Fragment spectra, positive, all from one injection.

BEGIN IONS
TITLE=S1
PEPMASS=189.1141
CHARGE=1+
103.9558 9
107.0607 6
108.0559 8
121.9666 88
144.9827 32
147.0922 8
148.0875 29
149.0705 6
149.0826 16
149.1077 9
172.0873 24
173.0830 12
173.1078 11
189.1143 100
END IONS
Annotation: Tentative composition C10H13N4+. This scan alone may not settle the call. Retention 462 s.

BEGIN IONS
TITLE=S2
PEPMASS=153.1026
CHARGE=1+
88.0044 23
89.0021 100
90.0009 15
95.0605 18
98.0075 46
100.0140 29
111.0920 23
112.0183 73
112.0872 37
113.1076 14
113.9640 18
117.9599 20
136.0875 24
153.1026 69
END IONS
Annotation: Tentative composition C8H13N2O+. This scan alone may not settle the call. Much of the strong signal is not assigned to this ion. Retention 463 s.

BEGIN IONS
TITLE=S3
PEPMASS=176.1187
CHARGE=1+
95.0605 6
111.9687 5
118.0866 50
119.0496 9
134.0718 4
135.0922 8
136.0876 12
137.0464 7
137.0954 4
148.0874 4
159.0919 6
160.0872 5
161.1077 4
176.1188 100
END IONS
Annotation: Composition C10H14N3+; not identified further. This scan alone may not settle the call. Retention 463 s.

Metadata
Source: Mus musculus
Acquired on: Q Exactive
This injection: material: feces
Title: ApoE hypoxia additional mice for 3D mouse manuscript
